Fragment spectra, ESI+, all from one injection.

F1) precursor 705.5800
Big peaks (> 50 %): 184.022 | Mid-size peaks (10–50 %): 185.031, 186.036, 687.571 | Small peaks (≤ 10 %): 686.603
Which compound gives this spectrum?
Tentative composition C40H82O7P+. This scan alone may not settle the call. Some main peaks are unassigned, so the spectrum may be mixed. Retention time: 18.3 min.

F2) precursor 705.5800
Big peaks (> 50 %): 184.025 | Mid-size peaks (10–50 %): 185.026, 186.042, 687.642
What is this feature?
Tentative composition C40H82O7P+. This scan alone may not settle the call. Some main peaks are unassigned, so the spectrum may be mixed. Retention time: 18.4 min.

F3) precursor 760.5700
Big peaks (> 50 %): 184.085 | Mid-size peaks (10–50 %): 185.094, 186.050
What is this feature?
Tentative composition C45H78NO8+. This scan alone may not settle the call. Some main peaks are unassigned, so the spectrum may be mixed. Retention time: 19.3 min.

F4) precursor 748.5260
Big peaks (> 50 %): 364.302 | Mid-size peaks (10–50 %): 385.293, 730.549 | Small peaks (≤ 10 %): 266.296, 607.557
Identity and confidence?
Tentative composition C43H75NO7P+. This scan alone may not settle the call. Retention time: 19.8 min.

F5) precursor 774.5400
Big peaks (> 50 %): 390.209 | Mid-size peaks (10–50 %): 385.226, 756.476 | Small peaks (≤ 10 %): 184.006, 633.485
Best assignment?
Ion formula C45H77NO7P+; adduct and structure open. Class: Glycerophospholipids. This scan alone may not settle the call. Retention time: 19.9 min.

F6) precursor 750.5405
Big peaks (> 50 %): 390.280 [C27H36NO+] | Mid-size peaks (10–50 %): 361.279, 364.254, 387.307, 732.563 | Small peaks (≤ 10 %): 609.521
What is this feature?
Ion formula C43H77NO7P+; adduct and structure open. This scan alone may not settle the call. Retention time: 20.4 min.

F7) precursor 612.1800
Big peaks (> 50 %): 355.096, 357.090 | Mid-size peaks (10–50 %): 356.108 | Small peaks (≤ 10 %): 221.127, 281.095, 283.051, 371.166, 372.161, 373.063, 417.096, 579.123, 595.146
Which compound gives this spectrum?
Reads as siloxane background ion. This scan alone may not settle the call. Retention time: 20.5 min.

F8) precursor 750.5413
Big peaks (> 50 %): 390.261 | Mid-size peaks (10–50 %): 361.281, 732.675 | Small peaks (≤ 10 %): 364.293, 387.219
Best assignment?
Tentative composition C43H77NO7P+. Retention time: 20.5 min.

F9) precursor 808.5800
Big peaks (> 50 %): 146.982 [C2H5NaO4P+], 625.516, 749.510 [C41H75NaO8P+ loss of C3H9N] | Mid-size peaks (10–50 %): 603.535 [C39H71O4+], 808.582 [C44H84NNaO8P+ (precursor)] | Small peaks (≤ 10 %): 152.882, 215.887, 220.114, 259.007, 277.075, 386.853, 465.995, 507.705
Which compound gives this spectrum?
Tentative composition C44H84NNaO8P+. Class: Glycerophospholipids. Retention time: 20.9 min.

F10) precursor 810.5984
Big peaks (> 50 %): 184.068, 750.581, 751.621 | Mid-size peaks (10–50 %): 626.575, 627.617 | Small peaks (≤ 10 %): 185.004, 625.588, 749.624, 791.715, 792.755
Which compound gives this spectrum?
Ion C46H85NO8P+, likely [M+H]+ of C46H84NO8P; structure open. Some main peaks are unassigned, so the spectrum may be mixed. Retention time: 21.0 min.

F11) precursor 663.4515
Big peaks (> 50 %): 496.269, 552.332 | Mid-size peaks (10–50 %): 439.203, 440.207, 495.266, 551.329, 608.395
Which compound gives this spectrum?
Ion formula C42H64O4P+; adduct and structure open. Retention time: 21.2 min.

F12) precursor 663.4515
Big peaks (> 50 %): 608.398 [C38H57O4P+•] | Mid-size peaks (10–50 %): 552.301, 607.648 | Small peaks (≤ 10 %): 551.309
What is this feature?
Likely Tris(2,4-di-tert-butylphenyl)phosphate, CC(C)(C)c1ccc(OP(=O)(Oc2ccc(C(C)(C)C)cc2C(C)(C)C)Oc2ccc(C(C)(C)C)cc2C(C)(C)C)c(C(C)(C)C)c1 (C42H63O4P, [M+H]+). This scan alone may not settle the call. Retention time: 21.2 min.
Candidates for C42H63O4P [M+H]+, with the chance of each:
Tris(2,4-di-tert-butylphenyl)phosphate, CC(C)(C)c1ccc(OP(=O)(Oc2ccc(C(C)(C)C)cc2C(C)(C)C)Oc2ccc(C(C)(C)C)cc2C(C)(C)C)c(C(C)(C)C)c1 78%
none of these 22%

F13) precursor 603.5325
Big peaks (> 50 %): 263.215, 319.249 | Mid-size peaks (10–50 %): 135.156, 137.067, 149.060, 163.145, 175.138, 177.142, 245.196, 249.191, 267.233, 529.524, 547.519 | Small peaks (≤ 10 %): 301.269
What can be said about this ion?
Tentative composition C39H71O4+. This scan alone may not settle the call. Some main peaks are unassigned, so the spectrum may be mixed. Retention time: 21.3 min.

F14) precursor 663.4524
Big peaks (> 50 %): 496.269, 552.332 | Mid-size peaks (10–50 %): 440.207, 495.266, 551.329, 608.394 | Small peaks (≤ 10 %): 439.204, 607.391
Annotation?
Likely Tris(2,4-di-tert-butylphenyl)phosphate, CC(C)(C)c1ccc(OP(=O)(Oc2ccc(C(C)(C)C)cc2C(C)(C)C)Oc2ccc(C(C)(C)C)cc2C(C)(C)C)c(C(C)(C)C)c1 (C42H63O4P, [M+H]+). Retention time: 21.4 min.

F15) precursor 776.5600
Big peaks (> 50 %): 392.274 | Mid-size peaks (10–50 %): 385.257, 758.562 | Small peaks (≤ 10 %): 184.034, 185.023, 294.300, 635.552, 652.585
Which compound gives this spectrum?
Tentative composition C45H79NO7P+. This scan alone may not settle the call. Retention time: 21.5 min.

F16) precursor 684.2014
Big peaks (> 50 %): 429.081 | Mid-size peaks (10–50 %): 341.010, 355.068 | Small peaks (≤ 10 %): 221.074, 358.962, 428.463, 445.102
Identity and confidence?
Reads as siloxane background ion. This scan alone may not settle the call. Retention time: 21.7 min.

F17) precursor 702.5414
Big peaks (> 50 %): 364.238 | Mid-size peaks (10–50 %): 339.292 [C24H37N+•], 390.255, 684.540 | Small peaks (≤ 10 %): 266.264, 313.269
What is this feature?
Tentatively the lipid PE 34:0 (C39H78NO8P, [M+H-H2O]+). This scan alone may not settle the call. Retention time: 21.8 min.

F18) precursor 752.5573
Big peaks (> 50 %): 392.268 | Mid-size peaks (10–50 %): 361.271, 734.550 [C43H77NO6P+ loss of H2O] | Small peaks (≤ 10 %): 294.301, 611.522
What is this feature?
Tentative composition C43H79NO7P+. Retention time: 21.9 min.

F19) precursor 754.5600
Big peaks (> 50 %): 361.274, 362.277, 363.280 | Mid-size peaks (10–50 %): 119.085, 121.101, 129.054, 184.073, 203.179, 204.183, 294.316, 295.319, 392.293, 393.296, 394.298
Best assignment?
By mass alone: 129.054 C6H9O3+, 121.101 C9H13+, 119.085 C9H11+. No formula scored well. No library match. Retention time: 21.9 min.

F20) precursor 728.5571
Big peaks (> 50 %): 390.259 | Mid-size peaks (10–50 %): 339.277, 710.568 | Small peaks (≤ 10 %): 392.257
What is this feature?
Tentative composition C41H79NO7P+. This scan alone may not settle the call. Retention time: 21.9 min.

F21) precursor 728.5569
Big peaks (> 50 %): 392.235 [C22H35NO3P+] | Mid-size peaks (10–50 %): 337.226 [C19H31NO4+•], 710.530 | Small peaks (≤ 10 %): 390.282
What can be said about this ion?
Tentatively the lipid PE 36:1 (C41H80NO8P, [M+H-H2O]+). Retention time: 22.1 min.

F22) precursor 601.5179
Big peaks (> 50 %): 601.518 [C39H69O4+ (precursor)] | Mid-size peaks (10–50 %): 95.085 [C7H11+], 109.101 [C8H13+], 263.237 [C18H31O+], 545.493 [C36H65O3+ loss of C3H4O] | Small peaks (≤ 10 %): 97.101 [C7H13+], 121.101 [C9H13+], 123.117 [C9H15+], 135.117 [C10H15+], 137.132 [C10H17+], 149.132 [C11H17+], 245.226 [C18H29+], 265.253 [C18H33O+], 527.482 [C36H63O2+ loss of C3H6O2]
What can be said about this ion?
Tentative composition C39H69O4+. Retention time: 22.5 min.

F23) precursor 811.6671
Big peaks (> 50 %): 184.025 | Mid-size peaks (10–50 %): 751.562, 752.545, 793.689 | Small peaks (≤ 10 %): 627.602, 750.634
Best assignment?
Likely the lipid SM 42:3;O2 (C47H91N2O6P, [M+H]+). This scan alone may not settle the call. Retention time: 22.6 min.

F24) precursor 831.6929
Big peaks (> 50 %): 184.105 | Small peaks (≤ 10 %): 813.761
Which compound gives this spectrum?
Tentative composition C47H96N2O7P+. This scan alone may not settle the call. Some main peaks are unassigned, so the spectrum may be mixed. Retention time: 22.6 min.

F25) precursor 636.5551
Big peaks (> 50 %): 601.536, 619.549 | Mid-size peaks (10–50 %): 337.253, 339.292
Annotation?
Tentative composition C39H74NO5+. Retention time: 22.6 min.

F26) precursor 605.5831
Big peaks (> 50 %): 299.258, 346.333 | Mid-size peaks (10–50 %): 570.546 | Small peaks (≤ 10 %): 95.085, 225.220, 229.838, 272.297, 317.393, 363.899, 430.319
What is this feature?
Reads as inorganic or metal-containing ion. This scan alone may not settle the call. Retention time: 22.7 min.

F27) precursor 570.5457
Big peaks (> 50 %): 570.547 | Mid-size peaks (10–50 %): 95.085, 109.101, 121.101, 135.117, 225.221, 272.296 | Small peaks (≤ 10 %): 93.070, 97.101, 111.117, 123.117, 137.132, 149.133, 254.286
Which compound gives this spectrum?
By mass alone: 149.133 C11H17+, 137.132 C10H17+, 135.117 C10H15+, 123.117 C9H15+, 121.101 C9H13+, 111.117 C8H15+, 109.101 C8H13+, 97.101 C7H13+, 95.085 C7H11+, 93.070 C7H9+. No formula scored well. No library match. Retention time: 22.7 min.

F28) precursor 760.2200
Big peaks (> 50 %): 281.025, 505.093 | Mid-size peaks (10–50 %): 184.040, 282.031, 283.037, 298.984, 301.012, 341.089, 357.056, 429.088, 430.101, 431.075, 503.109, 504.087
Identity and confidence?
Reads as siloxane background ion. This scan alone may not settle the call. Retention time: 22.8 min.

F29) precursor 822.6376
Big peaks (> 50 %): 184.073 [C5H15NO4P+] | Mid-size peaks (10–50 %): 638.585 [C43H76NO2+], 639.588 [C47H75+], 763.580 | Small peaks (≤ 10 %): 125.000, 146.982, 762.578
Annotation?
Tentatively the lipid PC O-40:5 (C48H88NO7P, [M+H]+). Retention time: 22.9 min.

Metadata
Organism: Homo sapiens
Acquired on: LTQ Velos ETD
Material: blood plasma
Method: LC-MS/MS lipidomics, positive mode
Clinical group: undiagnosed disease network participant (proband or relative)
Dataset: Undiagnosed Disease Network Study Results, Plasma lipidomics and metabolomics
